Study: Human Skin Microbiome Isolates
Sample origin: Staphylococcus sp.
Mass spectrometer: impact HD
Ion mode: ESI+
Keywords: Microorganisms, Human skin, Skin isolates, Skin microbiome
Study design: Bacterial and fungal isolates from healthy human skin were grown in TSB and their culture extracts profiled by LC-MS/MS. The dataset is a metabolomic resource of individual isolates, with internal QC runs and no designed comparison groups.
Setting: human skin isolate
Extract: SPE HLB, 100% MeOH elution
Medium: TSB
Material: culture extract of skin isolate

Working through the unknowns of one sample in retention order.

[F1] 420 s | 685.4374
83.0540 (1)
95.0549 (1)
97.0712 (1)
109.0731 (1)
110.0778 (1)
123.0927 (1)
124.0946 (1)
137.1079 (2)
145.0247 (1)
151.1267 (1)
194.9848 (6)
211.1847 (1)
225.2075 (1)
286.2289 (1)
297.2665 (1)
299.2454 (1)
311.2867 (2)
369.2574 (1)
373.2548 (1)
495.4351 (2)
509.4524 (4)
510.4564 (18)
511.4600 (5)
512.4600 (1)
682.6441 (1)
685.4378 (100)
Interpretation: Composition C42H63NaO4P+; not identified further. This ion alone may not settle the call.

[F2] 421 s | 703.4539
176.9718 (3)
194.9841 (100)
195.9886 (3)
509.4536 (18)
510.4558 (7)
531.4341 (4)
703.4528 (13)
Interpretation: Best ion formula, uncertain: C35H69NaO10P+.
Fragment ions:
  703.4528 precursor
  509.4536 C30H62NaO4+

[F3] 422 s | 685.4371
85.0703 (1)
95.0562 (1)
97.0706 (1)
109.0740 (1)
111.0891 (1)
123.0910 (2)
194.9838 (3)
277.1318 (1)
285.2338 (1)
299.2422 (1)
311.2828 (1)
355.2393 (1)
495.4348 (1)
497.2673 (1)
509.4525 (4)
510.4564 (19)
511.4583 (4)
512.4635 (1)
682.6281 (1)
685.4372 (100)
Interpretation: Composition C42H63NaO4P+; not identified further. This ion alone may not settle the call.

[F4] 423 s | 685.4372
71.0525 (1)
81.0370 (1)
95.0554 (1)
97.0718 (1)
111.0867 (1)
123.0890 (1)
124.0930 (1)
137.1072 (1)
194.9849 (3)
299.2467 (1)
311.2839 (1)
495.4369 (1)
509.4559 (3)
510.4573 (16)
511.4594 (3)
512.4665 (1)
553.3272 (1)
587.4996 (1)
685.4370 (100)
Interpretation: Composition C42H63NaO4P+; not identified further. This ion alone may not settle the call.

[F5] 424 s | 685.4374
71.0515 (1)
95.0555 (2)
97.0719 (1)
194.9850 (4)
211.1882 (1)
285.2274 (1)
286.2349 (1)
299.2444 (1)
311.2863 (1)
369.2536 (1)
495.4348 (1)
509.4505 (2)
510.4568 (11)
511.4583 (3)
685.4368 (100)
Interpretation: Best ion formula, uncertain: C37H67O7P2+. A better scan would help confirm this. (p = 0.85)

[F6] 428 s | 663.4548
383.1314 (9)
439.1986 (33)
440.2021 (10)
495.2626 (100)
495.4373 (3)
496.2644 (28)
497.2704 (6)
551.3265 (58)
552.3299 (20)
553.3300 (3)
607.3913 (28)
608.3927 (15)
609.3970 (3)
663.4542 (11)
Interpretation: Composition C42H64O4P+; not identified further. A better scan would help confirm this.

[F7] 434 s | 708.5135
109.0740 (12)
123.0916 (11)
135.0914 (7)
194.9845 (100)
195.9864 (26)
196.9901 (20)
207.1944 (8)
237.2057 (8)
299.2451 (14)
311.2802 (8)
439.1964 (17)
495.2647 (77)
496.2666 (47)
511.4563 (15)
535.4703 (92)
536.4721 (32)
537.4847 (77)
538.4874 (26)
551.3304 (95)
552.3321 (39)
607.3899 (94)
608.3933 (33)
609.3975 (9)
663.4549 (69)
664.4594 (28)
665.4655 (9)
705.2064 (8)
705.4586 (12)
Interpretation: Neutral losses: C2H7N to 663.4549. Small ions: 135.0914 C8H11N2+, 123.0916 C7H11N2+.

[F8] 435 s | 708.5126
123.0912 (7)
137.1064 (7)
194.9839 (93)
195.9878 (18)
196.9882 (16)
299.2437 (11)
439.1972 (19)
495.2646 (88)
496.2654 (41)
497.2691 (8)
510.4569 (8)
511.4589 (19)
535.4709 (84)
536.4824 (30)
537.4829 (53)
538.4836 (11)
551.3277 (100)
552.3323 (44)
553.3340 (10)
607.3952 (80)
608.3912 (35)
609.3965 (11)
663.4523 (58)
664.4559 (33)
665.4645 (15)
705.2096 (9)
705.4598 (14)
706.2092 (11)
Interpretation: Neutral losses: C2H7N to 663.4523. Small ions: 123.0912 C7H11N2+.
